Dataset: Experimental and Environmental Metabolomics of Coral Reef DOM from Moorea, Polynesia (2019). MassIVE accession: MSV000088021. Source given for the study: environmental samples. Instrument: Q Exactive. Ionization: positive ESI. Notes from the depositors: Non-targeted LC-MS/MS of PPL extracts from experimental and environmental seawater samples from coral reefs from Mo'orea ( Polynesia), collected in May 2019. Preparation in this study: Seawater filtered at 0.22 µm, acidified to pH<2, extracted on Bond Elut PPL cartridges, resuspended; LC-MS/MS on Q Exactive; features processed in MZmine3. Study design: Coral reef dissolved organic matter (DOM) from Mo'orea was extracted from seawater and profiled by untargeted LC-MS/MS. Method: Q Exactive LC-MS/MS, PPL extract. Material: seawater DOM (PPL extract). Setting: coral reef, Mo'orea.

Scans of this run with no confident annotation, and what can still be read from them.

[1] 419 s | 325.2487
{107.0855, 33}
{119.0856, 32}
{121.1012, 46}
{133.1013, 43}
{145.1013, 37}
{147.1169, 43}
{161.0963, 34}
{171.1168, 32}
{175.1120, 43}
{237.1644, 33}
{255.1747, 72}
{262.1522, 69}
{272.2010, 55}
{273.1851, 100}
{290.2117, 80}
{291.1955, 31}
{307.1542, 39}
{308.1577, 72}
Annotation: C18H33N2O3+; most likely C18H32N2O3 as [M+H]+. No structure assigned. A better scan would help confirm this.
Annotated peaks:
  290.2117 C18H28NO2+
  272.2010 C18H26NO+
  175.1120 C12H15O+
  171.1168 C13H15+
  161.0963 C11H13O+
  147.1169 C11H15+
  145.1013 C11H13+
  133.1013 C10H13+
  121.1012 C9H13+
  119.0856 C9H11+
  107.0855 C8H11+

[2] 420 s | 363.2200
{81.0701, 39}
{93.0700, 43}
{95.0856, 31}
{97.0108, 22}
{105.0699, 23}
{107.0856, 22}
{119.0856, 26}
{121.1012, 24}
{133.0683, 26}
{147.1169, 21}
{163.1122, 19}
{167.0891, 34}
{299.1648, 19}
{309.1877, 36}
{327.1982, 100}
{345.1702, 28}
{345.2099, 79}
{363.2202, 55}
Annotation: Tentative composition C18H35O5S+. This spectrum alone may not be enough to confirm it.
Annotated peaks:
  363.2202 C18H35O5S+ precursor
  345.2099 C18H33O4S+
  327.1982 C18H31O3S+
  309.1877 C18H29O2S+
  167.0891 C10H15S+
  163.1122 C11H15O+
  147.1169 C11H15+
  133.0683 C6H13OS+
  121.1012 C9H13+
  119.0856 C9H11+
  107.0856 C8H11+
  105.0699 C8H9+
  97.0108 C5H5S+
  95.0856 C7H11+
  93.0700 C7H9+
  81.0701 C6H9+

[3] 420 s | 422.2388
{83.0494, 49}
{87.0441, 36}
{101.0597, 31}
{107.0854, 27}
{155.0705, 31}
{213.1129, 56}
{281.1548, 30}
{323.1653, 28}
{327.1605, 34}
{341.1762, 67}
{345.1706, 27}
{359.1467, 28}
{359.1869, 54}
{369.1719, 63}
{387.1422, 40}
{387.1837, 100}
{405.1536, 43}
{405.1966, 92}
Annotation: Composition C19H36NO9+; not identified further. A better scan would help confirm this.

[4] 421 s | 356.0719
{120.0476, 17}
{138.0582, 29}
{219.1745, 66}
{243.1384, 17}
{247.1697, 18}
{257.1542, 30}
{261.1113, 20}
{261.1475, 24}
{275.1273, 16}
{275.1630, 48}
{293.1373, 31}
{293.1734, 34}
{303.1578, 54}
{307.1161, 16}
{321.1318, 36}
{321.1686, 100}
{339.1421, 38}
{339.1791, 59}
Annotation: No annotation.

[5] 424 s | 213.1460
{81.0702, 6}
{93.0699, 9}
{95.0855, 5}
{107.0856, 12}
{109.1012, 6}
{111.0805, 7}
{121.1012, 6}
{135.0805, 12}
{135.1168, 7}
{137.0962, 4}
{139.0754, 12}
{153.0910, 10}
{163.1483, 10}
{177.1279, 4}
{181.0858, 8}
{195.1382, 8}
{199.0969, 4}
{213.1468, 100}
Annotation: Tentative composition C10H22NaO3+. This ion alone may not settle the call.

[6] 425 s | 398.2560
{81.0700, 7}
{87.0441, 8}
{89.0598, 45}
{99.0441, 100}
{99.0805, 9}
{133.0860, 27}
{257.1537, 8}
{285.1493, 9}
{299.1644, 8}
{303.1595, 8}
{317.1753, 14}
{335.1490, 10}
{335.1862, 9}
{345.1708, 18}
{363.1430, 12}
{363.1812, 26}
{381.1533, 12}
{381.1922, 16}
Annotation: Low-mass fragments fit 133.0860 C6H13O3+, 99.0805 C6H11O+, 99.0441 C5H7O2+, 89.0598 C4H9O2+, 87.0441 C4H7O2+, 81.0700 C6H9+.

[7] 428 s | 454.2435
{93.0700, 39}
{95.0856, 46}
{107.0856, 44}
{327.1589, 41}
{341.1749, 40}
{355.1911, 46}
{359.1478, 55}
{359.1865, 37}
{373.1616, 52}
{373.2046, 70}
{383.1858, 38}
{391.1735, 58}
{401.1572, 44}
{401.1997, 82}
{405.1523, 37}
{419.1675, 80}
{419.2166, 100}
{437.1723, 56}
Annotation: Composition C23H36NO8+; not identified further.

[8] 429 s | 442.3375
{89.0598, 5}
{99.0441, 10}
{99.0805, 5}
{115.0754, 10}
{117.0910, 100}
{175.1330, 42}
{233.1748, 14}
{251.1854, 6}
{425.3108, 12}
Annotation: Likely PPG (7), CC(O)COC(C)COC(C)COC(C)COC(C)COC(C)COC(C)CO (C21H44O8, [M+NH4]+).
Ranked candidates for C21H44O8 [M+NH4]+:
  PPG (7), CC(O)COC(C)COC(C)COC(C)COC(C)COC(C)COC(C)CO 75%
  CC(O)COCC(C)OCC(C)OCC(C)OCC(C)OCC(C)OCC(C)O 4%
  something else 21%
Annotated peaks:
  425.3108 C21H45O8+
  251.1854 C12H27O5+
  233.1748 C12H25O4+
  175.1330 C9H19O3+
  117.0910 C6H13O2+
  115.0754 C6H11O2+
  99.0805 C6H11O+
  99.0441 C5H7O2+
  89.0598 C4H9O2+ (piece *COC(C)CO)

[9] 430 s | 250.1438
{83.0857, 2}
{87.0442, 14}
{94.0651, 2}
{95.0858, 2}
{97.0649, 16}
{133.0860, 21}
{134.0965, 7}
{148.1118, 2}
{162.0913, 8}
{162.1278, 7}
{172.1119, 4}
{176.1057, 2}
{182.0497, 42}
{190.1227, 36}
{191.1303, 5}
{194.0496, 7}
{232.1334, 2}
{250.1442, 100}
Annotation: Composition C14H20NO3+; not identified further.
Annotated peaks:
  250.1442 C14H20NO3+ precursor
  232.1334 C14H18NO2+
  191.1303 C12H17NO+•
  190.1227 C12H16NO+
  172.1119 C12H14N+
  162.1278 C11H16N+
  162.0913 C10H12NO+
  148.1118 C10H14N+
  134.0965 C9H12N+
  97.0649 C6H9O+
  95.0858 C7H11+
  94.0651 C6H8N+
  87.0442 C4H7O2+
  83.0857 C6H11+

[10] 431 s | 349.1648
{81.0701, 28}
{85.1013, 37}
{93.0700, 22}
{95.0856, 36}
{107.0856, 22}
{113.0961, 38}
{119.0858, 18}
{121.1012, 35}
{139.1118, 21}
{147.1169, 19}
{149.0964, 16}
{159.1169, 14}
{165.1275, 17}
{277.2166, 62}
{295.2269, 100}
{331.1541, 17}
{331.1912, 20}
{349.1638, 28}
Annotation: Tentative composition C19H25O6+.
Annotated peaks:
  349.1638 C19H25O6+ precursor
  331.1541 C19H23O5+
  165.1275 C11H17O+
  159.1169 C12H15+
  149.0964 C10H13O+
  147.1169 C11H15+
  139.1118 C9H15O+
  121.1012 C9H13+
  119.0858 C9H11+
  113.0961 C7H13O+
  107.0856 C8H11+
  95.0856 C7H11+
  93.0700 C7H9+
  85.1013 C6H13+
  81.0701 C6H9+

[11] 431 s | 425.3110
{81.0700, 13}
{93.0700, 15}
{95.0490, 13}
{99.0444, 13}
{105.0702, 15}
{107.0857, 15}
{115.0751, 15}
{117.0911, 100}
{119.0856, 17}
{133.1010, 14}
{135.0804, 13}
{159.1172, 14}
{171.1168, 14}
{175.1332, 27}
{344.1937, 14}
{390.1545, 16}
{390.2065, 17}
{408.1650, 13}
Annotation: Tentatively PPG (7), CC(O)COC(C)COC(C)COC(C)COC(C)COC(C)COC(C)CO (C21H44O8, [M+H]+).
Ranked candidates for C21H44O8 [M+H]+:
  PPG (7), CC(O)COC(C)COC(C)COC(C)COC(C)COC(C)COC(C)CO 66%
  CC(O)COCC(C)OCC(C)OCC(C)OCC(C)OCC(C)OCC(C)O 5%
  something else 29%
Annotated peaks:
  175.1332 C9H19O3+
  171.1168 C13H15+
  159.1172 C12H15+
  135.0804 C9H11O+
  133.1010 C10H13+
  119.0856 C9H11+
  117.0911 C6H13O2+
  115.0751 C6H11O2+
  107.0857 C8H11+
  105.0702 C8H9+
  99.0444 C5H7O2+
  95.0490 C6H7O+
  93.0700 C7H9+
  81.0700 C6H9+

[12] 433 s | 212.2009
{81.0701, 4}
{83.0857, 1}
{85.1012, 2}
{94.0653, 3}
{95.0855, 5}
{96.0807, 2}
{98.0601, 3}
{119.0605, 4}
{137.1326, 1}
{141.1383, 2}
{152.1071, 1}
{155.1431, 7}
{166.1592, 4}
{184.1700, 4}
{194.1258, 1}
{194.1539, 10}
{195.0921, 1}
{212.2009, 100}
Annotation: Tentative composition C13H26NO+.
Annotated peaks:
  212.2009 C13H26NO+ precursor
  184.1700 C11H22NO+
  166.1592 C11H20N+
  155.1431 C10H19O+
  137.1326 C10H17+
  98.0601 C5H8NO+
  96.0807 C6H10N+
  95.0855 C7H11+
  94.0653 C6H8N+
  85.1012 C6H13+
  83.0857 C6H11+
  81.0701 C6H9+

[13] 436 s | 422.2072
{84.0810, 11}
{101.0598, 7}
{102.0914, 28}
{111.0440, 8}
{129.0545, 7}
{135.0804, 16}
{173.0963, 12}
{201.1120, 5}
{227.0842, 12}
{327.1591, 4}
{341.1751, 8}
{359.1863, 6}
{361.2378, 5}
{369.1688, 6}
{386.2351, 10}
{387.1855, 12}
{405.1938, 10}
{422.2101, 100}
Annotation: Low-mass fragments fit 135.0804 C9H11O+, 129.0545 C6H9O3+, 111.0440 C6H7O2+, 102.0914 C5H12NO+, 101.0598 C5H9O2+, 84.0810 C5H10N+.

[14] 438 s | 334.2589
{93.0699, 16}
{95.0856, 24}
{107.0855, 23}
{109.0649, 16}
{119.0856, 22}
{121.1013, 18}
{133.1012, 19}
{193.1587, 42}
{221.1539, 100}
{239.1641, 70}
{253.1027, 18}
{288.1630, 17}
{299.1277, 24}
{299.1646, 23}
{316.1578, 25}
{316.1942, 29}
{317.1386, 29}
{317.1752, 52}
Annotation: C17H36NO5+; most likely C17H32O5 as [M+NH4]+. No structure assigned.
Annotated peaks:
  239.1641 C14H23O3+
  221.1539 C14H21O2+
  133.1012 C10H13+
  121.1013 C9H13+
  119.0856 C9H11+
  109.0649 C7H9O+
  107.0855 C8H11+
  95.0856 C7H11+
  93.0699 C7H9+

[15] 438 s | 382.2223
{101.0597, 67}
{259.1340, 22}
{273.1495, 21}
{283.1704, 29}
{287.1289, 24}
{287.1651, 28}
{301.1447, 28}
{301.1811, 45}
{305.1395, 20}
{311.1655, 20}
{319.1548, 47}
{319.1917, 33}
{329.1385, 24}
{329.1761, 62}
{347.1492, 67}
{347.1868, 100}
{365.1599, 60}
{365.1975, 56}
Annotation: C20H32NO6+; most likely C20H28O6 as [M+NH4]+. No structure assigned.
